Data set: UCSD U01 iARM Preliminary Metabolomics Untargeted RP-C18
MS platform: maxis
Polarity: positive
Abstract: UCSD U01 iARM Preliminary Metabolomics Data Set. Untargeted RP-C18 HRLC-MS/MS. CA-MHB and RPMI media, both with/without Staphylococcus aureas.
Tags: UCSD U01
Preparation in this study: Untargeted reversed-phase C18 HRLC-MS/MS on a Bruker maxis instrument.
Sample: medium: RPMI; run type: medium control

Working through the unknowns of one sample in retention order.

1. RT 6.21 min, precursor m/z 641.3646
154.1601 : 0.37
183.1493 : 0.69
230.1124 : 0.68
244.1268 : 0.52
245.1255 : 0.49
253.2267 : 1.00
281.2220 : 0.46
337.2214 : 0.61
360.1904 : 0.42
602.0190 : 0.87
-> Fragments with one fitting formula: 154.1601 C10H20N+.

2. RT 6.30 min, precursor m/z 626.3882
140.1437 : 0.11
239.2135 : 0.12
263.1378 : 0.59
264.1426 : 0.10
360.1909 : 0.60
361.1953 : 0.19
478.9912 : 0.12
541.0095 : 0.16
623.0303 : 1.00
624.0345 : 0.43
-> Ion formula probably C34H52N5O6+. Much of the strong signal is not assigned to this ion.

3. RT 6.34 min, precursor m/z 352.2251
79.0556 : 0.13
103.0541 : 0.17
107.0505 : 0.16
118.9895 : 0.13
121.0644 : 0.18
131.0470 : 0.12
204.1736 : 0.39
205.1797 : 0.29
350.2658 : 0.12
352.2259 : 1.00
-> Fragments with one fitting formula: 79.0556 C6H7+.

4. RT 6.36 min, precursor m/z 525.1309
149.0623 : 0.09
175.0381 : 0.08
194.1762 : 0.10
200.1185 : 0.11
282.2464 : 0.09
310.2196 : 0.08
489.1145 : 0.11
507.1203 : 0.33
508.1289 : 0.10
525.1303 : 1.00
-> Mass differences fit H2O to 507.1203, 2 H2O to 489.1145.

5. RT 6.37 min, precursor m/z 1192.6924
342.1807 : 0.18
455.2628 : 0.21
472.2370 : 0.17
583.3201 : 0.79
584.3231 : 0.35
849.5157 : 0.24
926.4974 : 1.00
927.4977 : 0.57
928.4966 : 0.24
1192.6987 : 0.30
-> Ion formula probably C60H94N11O14+.

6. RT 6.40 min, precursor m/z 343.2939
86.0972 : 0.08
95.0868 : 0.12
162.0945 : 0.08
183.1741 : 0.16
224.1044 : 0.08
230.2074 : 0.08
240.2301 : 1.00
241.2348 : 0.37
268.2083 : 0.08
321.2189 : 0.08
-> Ion formula probably C19H39N2O3+.

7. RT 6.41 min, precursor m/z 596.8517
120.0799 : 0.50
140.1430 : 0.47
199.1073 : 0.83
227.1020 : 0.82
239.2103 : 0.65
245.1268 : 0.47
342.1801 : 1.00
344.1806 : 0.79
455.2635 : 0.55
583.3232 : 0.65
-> Fragments with one fitting formula: 140.1430 C9H18N+.

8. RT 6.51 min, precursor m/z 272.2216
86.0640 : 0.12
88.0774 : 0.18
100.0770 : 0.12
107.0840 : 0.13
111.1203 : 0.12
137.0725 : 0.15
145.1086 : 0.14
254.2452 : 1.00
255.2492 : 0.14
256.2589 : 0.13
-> Ion formula probably C15H30NO3+. Much of the strong signal is not assigned to this ion.

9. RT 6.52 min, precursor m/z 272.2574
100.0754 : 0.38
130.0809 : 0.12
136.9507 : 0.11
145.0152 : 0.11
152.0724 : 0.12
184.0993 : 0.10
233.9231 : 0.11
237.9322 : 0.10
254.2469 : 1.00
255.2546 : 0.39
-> Ion formula probably C16H34NO2+.
Fragment ions: 254.2469: C16H32NO+ (H2O lost); 100.0754: C5H10NO+

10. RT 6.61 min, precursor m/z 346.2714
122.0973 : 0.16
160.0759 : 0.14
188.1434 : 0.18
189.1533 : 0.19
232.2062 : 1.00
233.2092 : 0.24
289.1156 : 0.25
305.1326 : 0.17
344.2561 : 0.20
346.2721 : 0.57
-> Ranked ion formulas (unconfirmed): C22H36NO2+ 0.16. Fragments with one fitting formula: 122.0973 C8H12N+.

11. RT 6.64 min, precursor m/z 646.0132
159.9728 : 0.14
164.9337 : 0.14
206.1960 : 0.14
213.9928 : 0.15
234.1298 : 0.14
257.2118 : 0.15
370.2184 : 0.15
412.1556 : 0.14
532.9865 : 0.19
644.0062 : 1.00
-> Unassigned.

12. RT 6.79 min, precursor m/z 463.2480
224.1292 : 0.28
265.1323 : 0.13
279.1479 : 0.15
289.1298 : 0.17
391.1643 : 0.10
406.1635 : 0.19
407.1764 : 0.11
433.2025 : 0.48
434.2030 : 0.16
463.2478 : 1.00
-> Ion formula probably C30H31N4O+. This scan alone may not settle the call.
Fragment ions: 463.2478: precursor; 433.2025: C28H25N4O+ (C2H6 lost); 279.1479: C18H19N2O+; 265.1323: C17H17N2O+

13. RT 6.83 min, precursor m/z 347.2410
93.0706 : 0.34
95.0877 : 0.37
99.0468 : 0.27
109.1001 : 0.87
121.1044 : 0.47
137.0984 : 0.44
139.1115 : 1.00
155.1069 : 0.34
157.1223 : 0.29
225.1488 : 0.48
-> Fragments with one fitting formula: 137.0984 C9H13O+, 95.0877 C7H11+.

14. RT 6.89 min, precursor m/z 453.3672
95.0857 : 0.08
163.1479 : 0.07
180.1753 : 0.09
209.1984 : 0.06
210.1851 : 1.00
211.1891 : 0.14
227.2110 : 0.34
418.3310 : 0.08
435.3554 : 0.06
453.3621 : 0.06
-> Ion formula probably C26H49N2O4+.
Fragment ions: 435.3554: C26H47N2O3+ (H2O lost); 418.3310: C26H44NO3+ (H2O + NH3 lost); 227.2110: C13H27N2O+; 210.1851: C13H24NO+; 180.1753: C12H22N+; 163.1479: C12H19+; 95.0857: C7H11+

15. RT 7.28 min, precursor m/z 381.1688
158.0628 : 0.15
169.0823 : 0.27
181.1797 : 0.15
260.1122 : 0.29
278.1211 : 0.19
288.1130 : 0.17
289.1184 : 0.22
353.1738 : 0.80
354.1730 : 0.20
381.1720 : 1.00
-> Mass differences fit CO to 353.1738.
